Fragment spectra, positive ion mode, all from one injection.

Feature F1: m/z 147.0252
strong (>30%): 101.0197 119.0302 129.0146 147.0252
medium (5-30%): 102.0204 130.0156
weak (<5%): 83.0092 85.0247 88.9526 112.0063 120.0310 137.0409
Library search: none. No confident formula. Precursor loses H2O to 129.0146, CO to 119.0302, CH2O2 to 101.0197. Eluted at 0.6 min. Energy setting: 35.

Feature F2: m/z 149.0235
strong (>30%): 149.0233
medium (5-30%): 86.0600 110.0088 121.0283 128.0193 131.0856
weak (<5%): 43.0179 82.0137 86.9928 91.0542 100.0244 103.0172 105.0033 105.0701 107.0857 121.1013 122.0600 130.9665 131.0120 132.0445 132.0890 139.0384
Ion formula probably C8H5O3+. Eluted at 0.6 min. Energy setting: 35.

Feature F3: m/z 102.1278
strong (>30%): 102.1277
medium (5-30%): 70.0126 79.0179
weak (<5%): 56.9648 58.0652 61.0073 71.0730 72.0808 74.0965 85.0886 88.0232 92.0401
Composition C6H16N+; not identified further. Eluted at 0.6 min. Energy setting: 35.

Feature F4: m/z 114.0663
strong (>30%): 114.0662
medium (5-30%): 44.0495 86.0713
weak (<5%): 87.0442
C4H8N3O+; most likely C4H7N3O as [M+H]+. No structure assigned. Estimated probability 0.78. Eluted at 0.6 min. Energy setting: 35.
Candidates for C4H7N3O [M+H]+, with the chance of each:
Creatinine, CN1CC(=O)NC1=N 0.30
none of these 0.70
Annotated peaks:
44.0495 C2H6N+
86.0713 C3H8N3+
114.0662 precursor

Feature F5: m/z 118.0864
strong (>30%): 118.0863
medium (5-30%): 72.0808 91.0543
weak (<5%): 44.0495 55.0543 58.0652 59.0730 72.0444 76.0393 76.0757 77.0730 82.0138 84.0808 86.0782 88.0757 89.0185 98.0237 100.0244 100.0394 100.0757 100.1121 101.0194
Composition C5H12NO2+; not identified further. Eluted at 0.6 min. Energy setting: 35.

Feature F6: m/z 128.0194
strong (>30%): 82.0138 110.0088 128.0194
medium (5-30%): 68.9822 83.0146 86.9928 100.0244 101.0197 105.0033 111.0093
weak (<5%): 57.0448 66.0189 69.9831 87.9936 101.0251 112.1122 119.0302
Likely magnesium adduct ion: MgC3H6NO3+. Estimated probability 0.56. Eluted at 0.6 min. Energy setting: 35.

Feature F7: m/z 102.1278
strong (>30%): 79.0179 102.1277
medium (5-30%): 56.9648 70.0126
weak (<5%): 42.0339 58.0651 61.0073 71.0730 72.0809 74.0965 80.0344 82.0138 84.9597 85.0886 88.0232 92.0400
Composition C6H16N+; not identified further. A better scan would help confirm this. Eluted at 0.6 min. Energy setting: 35.

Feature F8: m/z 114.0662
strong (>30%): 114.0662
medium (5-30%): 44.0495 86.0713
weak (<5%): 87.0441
C4H8N3O+; most likely C4H7N3O as [M+H]+. No structure assigned. Estimated probability 0.79. Eluted at 0.6 min. Energy setting: 35.
Candidates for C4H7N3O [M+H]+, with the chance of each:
Creatinine, CN1CC(=O)NC1=N 0.30
none of these 0.70
Annotated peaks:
44.0495 C2H6N+
86.0713 C3H8N3+
114.0662 precursor

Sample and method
Mass spectrometer: Thermo Orbitrap Exploris 480
Run type: pooled QC
Sample metadata: sample source: Solvent Mixture; material: Urine; chromatography: Reversed phase; ACQUITY UPLC HSS C18 (100 x 2.1mm,1.8um)
Data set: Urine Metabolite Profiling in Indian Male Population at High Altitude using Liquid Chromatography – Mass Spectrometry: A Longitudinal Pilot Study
